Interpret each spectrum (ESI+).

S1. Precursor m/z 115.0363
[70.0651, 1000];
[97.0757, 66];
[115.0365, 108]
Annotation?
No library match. Formula: undetermined. Eluted at 0.3 min.

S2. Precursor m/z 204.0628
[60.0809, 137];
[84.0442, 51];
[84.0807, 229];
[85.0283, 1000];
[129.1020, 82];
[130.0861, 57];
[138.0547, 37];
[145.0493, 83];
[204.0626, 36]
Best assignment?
Likely formula C9H11NO3 ([M+Na]+, ion C9H11NNaO3+). This ion alone may not settle the call. Confidence 0.87. Eluted at 0.4 min.
Peak formulas, by exact mass: 204.0626 = precursor; 85.0283 = C4H5O2+ loss of C5H6NNaO; 84.0807 = C5H10N+ loss of C4HNaO3; 84.0442 = C4H6NO+ loss of C5H5NaO2

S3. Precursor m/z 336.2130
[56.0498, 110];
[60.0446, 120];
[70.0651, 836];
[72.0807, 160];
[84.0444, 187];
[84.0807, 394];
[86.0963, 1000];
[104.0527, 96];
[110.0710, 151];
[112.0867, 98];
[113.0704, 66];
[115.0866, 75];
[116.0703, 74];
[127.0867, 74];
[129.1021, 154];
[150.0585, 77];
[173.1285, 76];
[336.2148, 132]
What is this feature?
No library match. Formula candidates: C14H30N3O6+ 0.09. Low-mass fragments fit 173.1285 C8H17N2O2+, 129.1021 C6H13N2O+, 127.0867 C6H11N2O+, 116.0703 C5H10NO2+, 115.0866 C5H11N2O+, 113.0704 C5H9N2O+, 112.0867 C5H10N3+, 110.0710 C5H8N3+, 86.0963 C5H12N+, 84.0807 C5H10N+, 84.0444 C4H6NO+, 72.0807 C4H10N+, 70.0651 C4H8N+, 60.0446 C2H6NO+, 56.0498 C3H6N+. Often a marker: 110.0710 (histidine immonium), 86.0963 (leucine or isoleucine immonium), 84.0807 (lysine or pipecolate immonium); isomers are possible. Eluted at 0.7 min.

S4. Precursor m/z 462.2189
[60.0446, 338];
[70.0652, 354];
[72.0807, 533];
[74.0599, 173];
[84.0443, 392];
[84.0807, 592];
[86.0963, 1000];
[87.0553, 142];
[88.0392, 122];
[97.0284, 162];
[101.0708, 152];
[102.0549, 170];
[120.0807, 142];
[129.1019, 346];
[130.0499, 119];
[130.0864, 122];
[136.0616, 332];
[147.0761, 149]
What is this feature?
Likely formula C18H31N5O9 ([M+H]+, ion C18H32N5O9+). Confidence 0.90. Eluted at 1.4 min.
Peak formulas, by exact mass: 147.0761 = C5H11N2O3+; 136.0616 = C5H6N5+; 130.0864 = C6H12NO2+; 130.0499 = C5H8NO3+; 129.1019 = C6H13N2O+; 120.0807 = C8H10N+; 102.0549 = C4H8NO2+; 101.0708 = C4H9N2O+; 97.0284 = C5H5O2+; 88.0392 = C3H6NO2+; 87.0553 = C3H7N2O+; 86.0963 = C5H12N+; 84.0807 = C5H10N+; 84.0443 = C4H6NO+; 74.0599 = C3H8NO+; 72.0807 = C4H10N+; 70.0652 = C4H8N+; 60.0446 = C2H6NO+

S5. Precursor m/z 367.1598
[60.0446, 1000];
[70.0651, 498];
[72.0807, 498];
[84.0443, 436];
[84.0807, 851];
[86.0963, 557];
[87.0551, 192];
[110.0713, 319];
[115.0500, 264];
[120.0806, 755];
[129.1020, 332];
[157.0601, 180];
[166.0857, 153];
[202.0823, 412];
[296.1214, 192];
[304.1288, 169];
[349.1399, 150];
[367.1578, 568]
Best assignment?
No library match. Formula candidates: C16H23N4O6+ 0.55. If right, neutral C16H22N4O6, [M+H]+. Assuming C16H23N4O6+: fragment formulas: 304.1288 C15H18N3O4+, 202.0823 C7H12N3O4+, 166.0857 C9H12NO2+, 157.0601 C6H9N2O3+, 129.1020 C6H13N2O+, 120.0806 C8H10N+, 115.0500 C4H7N2O2+, 110.0713 C5H8N3+, 87.0551 C3H7N2O+, 86.0963 C5H12N+, 84.0807 C5H10N+, 84.0443 C4H6NO+, 72.0807 C4H10N+, 70.0651 C4H8N+, 60.0446 C2H6NO+. Eluted at 1.6 min.

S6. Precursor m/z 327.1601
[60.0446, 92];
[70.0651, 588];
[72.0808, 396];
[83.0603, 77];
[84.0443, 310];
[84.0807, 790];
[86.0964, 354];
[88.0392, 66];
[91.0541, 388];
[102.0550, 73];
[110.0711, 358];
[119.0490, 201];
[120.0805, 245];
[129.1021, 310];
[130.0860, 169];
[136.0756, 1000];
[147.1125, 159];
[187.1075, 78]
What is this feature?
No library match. Formula: undetermined. Low-mass fragments fit 147.1125 C6H15N2O2+, 136.0756 C8H10NO+, 130.0860 C6H12NO2+, 129.1021 C6H13N2O+, 120.0805 C8H10N+, 110.0711 C5H8N3+, 102.0550 C4H8NO2+, 91.0541 C7H7+, 88.0392 C3H6NO2+, 86.0964 C5H12N+, 84.0807 C5H10N+, 84.0443 C4H6NO+, 83.0603 C4H7N2+, 72.0808 C4H10N+, 70.0651 C4H8N+, 60.0446 C2H6NO+. Often a marker: 136.0756 (tyrosine immonium), 120.0805 (phenylalanine immonium), 110.0711 (histidine immonium); isomers are possible. Eluted at 2.0 min.

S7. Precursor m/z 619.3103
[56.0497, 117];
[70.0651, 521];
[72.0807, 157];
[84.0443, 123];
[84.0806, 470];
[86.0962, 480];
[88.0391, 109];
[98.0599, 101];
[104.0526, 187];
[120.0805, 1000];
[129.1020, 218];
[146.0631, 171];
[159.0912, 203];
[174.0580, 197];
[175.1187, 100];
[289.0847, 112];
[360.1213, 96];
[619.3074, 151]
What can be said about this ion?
Likely formula C26H46N6O9S ([M+H]+, ion C26H47N6O9S+). A better scan would help confirm this. Confidence 0.87. Eluted at 2.3 min.
Peak formulas, by exact mass: 619.3074 = precursor; 360.1213 = C14H22N3O6S+; 175.1187 = C6H15N4O2+; 174.0580 = C7H12NO2S+; 159.0912 = C10H11N2+; 146.0631 = C6H12NOS+; 129.1020 = C6H13N2O+; 120.0805 = C8H10N+; 104.0526 = C4H10NS+; 98.0599 = C5H8NO+; 88.0391 = C3H6NO2+; 86.0962 = C5H12N+; 84.0806 = C5H10N+; 84.0443 = C4H6NO+; 72.0807 = C4H10N+; 70.0651 = C4H8N+; 56.0497 = C3H6N+
Ranked candidates for C26H46N6O9S [M+H]+: CCC(C)C(NC(=O)C(C)NC(=O)C(CC(=O)O)NC(=O)C(CCSC)NC(C)=O)C(=O)NC(CCCCN)C(=O)O (in silico): 0.12; none of these: 0.88

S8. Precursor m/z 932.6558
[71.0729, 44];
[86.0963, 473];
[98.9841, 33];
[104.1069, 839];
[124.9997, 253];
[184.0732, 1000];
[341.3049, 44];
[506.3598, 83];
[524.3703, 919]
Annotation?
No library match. Formula: undetermined. Low-mass fragments fit 104.1069 C5H14NO+, 86.0963 C5H12N+. Often a marker: 104.1069 (choline); isomers are possible. Eluted at 3.1 min.

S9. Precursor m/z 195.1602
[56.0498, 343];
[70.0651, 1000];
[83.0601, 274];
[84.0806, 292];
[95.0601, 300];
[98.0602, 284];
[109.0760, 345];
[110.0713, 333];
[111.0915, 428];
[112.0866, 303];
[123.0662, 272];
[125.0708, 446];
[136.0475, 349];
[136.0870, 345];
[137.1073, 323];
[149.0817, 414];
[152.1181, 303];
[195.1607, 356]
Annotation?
Best ion formula, uncertain: C10H19N4+. Confidence 0.75. Eluted at 4.4 min.
Peak formulas, by exact mass: 195.1607 = precursor; 152.1181 = C8H14N3+ loss of C2H5N; 137.1073 = C8H13N2+ loss of C2H6N2; 136.0870 = C7H10N3+ loss of C3H9N; 123.0662 = C5H7N4+ loss of C5H12; 112.0866 = C5H10N3+ loss of C5H9N; 111.0915 = C6H11N2+ loss of C4H8N2; 110.0713 = C5H8N3+ loss of C5H11N; 109.0760 = C6H9N2+ loss of C4H10N2; 95.0601 = C5H7N2+ loss of C5H12N2; 84.0806 = C5H10N+ loss of C5H9N3; 83.0601 = C4H7N2+ loss of C6H12N2; 70.0651 = C4H8N+ loss of C6H11N3; 56.0498 = C3H6N+ loss of C7H13N3

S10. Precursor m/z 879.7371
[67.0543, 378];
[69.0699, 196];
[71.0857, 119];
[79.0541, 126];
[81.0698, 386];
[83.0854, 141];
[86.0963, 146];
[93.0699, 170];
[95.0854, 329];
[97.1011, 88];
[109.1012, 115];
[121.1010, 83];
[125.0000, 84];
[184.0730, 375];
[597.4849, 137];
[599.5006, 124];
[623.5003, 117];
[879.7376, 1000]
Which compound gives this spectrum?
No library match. Formula: undetermined. Low-mass fragments fit 121.1010 C9H13+, 109.1012 C8H13+, 97.1011 C7H13+, 95.0854 C7H11+, 93.0699 C7H9+, 86.0963 C5H12N+, 83.0854 C6H11+, 81.0698 C6H9+, 79.0541 C6H7+, 71.0857 C5H11+, 69.0699 C5H9+, 67.0543 C5H7+. Eluted at 5.1 min.

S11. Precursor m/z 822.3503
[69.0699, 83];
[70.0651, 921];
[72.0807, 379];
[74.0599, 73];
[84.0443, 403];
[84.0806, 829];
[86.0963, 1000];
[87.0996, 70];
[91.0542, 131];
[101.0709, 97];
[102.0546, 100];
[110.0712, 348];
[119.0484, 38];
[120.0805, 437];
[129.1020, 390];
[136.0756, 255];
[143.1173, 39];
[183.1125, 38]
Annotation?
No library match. Formula: undetermined. Low-mass fragments fit 136.0756 C8H10NO+, 129.1020 C6H13N2O+, 120.0805 C8H10N+, 110.0712 C5H8N3+, 102.0546 C4H8NO2+, 101.0709 C4H9N2O+, 91.0542 C7H7+, 86.0963 C5H12N+, 84.0806 C5H10N+, 84.0443 C4H6NO+, 74.0599 C3H8NO+, 72.0807 C4H10N+, 70.0651 C4H8N+, 69.0699 C5H9+. Often a marker: 136.0756 (tyrosine immonium), 120.0805 (phenylalanine immonium), 110.0712 (histidine immonium); isomers are possible. Eluted at 5.9 min.

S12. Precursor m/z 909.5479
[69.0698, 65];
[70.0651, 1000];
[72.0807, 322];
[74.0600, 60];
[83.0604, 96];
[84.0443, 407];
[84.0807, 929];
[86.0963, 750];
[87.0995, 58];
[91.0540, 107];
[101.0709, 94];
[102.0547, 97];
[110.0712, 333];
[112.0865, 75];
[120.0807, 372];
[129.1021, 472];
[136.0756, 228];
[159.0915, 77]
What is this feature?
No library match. Formula: undetermined. Low-mass fragments fit 159.0915 C10H11N2+, 136.0756 C8H10NO+, 129.1021 C6H13N2O+, 120.0807 C8H10N+, 112.0865 C5H10N3+, 110.0712 C5H8N3+, 102.0547 C4H8NO2+, 101.0709 C4H9N2O+, 91.0540 C7H7+, 86.0963 C5H12N+, 84.0807 C5H10N+, 84.0443 C4H6NO+, 83.0604 C4H7N2+, 74.0600 C3H8NO+, 72.0807 C4H10N+, 70.0651 C4H8N+, 69.0698 C5H9+. Often a marker: 136.0756 (tyrosine immonium), 120.0807 (phenylalanine immonium), 110.0712 (histidine immonium); isomers are possible. Eluted at 6.0 min.

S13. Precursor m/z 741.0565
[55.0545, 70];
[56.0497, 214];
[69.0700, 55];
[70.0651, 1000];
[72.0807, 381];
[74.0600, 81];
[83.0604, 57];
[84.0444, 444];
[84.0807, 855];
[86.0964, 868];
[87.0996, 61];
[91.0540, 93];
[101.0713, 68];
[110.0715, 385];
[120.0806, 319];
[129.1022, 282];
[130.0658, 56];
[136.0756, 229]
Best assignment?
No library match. Formula: undetermined. Low-mass fragments fit 136.0756 C8H10NO+, 129.1022 C6H13N2O+, 120.0806 C8H10N+, 110.0715 C5H8N3+, 101.0713 C4H9N2O+, 91.0540 C7H7+, 86.0964 C5H12N+, 84.0807 C5H10N+, 84.0444 C4H6NO+, 83.0604 C4H7N2+, 74.0600 C3H8NO+, 72.0807 C4H10N+, 70.0651 C4H8N+, 69.0700 C5H9+, 56.0497 C3H6N+, 55.0545 C4H7+. Often a marker: 136.0756 (tyrosine immonium), 120.0806 (phenylalanine immonium), 110.0715 (histidine immonium); isomers are possible. Eluted at 6.0 min.

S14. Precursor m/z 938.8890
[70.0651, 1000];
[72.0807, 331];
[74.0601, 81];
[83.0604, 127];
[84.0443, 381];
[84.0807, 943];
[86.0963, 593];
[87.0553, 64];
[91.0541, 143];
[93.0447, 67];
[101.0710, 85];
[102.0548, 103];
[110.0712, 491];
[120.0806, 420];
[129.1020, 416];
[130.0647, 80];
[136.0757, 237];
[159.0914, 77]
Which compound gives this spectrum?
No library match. Formula: undetermined. Low-mass fragments fit 159.0914 C10H11N2+, 136.0757 C8H10NO+, 130.0647 C9H8N+, 129.1020 C6H13N2O+, 120.0806 C8H10N+, 110.0712 C5H8N3+, 102.0548 C4H8NO2+, 101.0710 C4H9N2O+, 93.0447 C5H5N2+, 91.0541 C7H7+, 87.0553 C3H7N2O+, 86.0963 C5H12N+, 84.0807 C5H10N+, 84.0443 C4H6NO+, 83.0604 C4H7N2+, 74.0601 C3H8NO+, 72.0807 C4H10N+, 70.0651 C4H8N+. Often a marker: 136.0757 (tyrosine immonium), 120.0806 (phenylalanine immonium), 110.0712 (histidine immonium); isomers are possible. Eluted at 6.1 min.

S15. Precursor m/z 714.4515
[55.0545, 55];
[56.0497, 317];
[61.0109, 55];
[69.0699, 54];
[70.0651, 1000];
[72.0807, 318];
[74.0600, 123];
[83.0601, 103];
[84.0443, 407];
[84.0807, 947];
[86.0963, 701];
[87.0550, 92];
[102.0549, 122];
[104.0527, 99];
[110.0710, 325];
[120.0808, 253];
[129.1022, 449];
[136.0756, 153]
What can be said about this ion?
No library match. Formula candidates: C36H64N3O11+ 0.73. Assuming C36H64N3O11+: fragments: 136.0756 C8H10NO+, 129.1022 C6H13N2O+, 120.0808 C8H10N+, 110.0710 C5H8N3+, 102.0549 C4H8NO2+, 87.0550 C3H7N2O+, 86.0963 C5H12N+, 84.0807 C5H10N+, 84.0443 C4H6NO+, 83.0601 C4H7N2+, 74.0600 C3H8NO+, 72.0807 C4H10N+, 70.0651 C4H8N+, 69.0699 C5H9+, 56.0497 C3H6N+, 55.0545 C4H7+. Eluted at 6.1 min.

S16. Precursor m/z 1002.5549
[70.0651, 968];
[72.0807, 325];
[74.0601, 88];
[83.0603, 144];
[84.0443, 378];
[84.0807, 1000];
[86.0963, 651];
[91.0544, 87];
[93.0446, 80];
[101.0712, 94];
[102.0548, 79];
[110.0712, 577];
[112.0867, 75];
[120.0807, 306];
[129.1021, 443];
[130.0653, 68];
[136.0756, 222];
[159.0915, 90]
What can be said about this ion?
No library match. Formula: undetermined. Low-mass fragments fit 159.0915 C10H11N2+, 136.0756 C8H10NO+, 130.0653 C9H8N+, 129.1021 C6H13N2O+, 120.0807 C8H10N+, 112.0867 C5H10N3+, 110.0712 C5H8N3+, 102.0548 C4H8NO2+, 101.0712 C4H9N2O+, 93.0446 C5H5N2+, 91.0544 C7H7+, 86.0963 C5H12N+, 84.0807 C5H10N+, 84.0443 C4H6NO+, 83.0603 C4H7N2+, 74.0601 C3H8NO+, 72.0807 C4H10N+, 70.0651 C4H8N+. Often a marker: 136.0756 (tyrosine immonium), 120.0807 (phenylalanine immonium), 110.0712 (histidine immonium); isomers are possible. Eluted at 6.1 min.

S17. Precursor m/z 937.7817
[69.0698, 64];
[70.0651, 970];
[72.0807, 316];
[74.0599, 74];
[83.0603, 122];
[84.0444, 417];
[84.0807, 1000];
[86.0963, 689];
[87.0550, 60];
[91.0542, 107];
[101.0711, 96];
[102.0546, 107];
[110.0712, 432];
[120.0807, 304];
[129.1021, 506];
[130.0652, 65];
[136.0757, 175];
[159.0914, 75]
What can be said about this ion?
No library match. Formula: undetermined. Low-mass fragments fit 159.0914 C10H11N2+, 136.0757 C8H10NO+, 130.0652 C9H8N+, 129.1021 C6H13N2O+, 120.0807 C8H10N+, 110.0712 C5H8N3+, 102.0546 C4H8NO2+, 101.0711 C4H9N2O+, 91.0542 C7H7+, 87.0550 C3H7N2O+, 86.0963 C5H12N+, 84.0807 C5H10N+, 84.0444 C4H6NO+, 83.0603 C4H7N2+, 74.0599 C3H8NO+, 72.0807 C4H10N+, 70.0651 C4H8N+, 69.0698 C5H9+. Often a marker: 136.0757 (tyrosine immonium), 120.0807 (phenylalanine immonium), 110.0712 (histidine immonium); isomers are possible. Eluted at 6.1 min.

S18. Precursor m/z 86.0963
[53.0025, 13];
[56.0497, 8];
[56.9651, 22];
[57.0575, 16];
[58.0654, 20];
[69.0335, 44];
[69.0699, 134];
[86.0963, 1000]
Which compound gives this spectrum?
Likely formula C5H11N ([M+H]+, ion C5H12N+). Confidence 0.80. Eluted at 7.5 min.
Peak formulas, by exact mass: 86.0963 = precursor; 69.0699 = C5H9+ loss of NH3; 58.0654 = C3H8N+ loss of C2H4; 56.0497 = C3H6N+ loss of C2H6
Ranked candidates for C5H11N [M+H]+: pentan-2-imine, CCCC(C)=N: 0.05; Piperidine, C1CCNCC1: 0.05; 2-methylbutan-1-imine, CCC(C)C=N: 0.03; none of these: 0.87

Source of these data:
Organism: Mus musculus
Instrument: Q Exactive
Study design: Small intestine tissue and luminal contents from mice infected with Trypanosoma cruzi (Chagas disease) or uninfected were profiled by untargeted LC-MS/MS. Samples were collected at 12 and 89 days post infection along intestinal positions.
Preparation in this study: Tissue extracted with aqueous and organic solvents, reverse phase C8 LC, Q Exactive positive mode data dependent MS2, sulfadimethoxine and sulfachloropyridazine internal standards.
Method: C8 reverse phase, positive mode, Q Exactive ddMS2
Treatment: uninfected control
Time: 89 days post infection
Distance from anus: 25 cm
Material: small intestine tissue
Health: healthy
Setting: jejunum
Data set: Mice GIMap Small-Intestine Positive
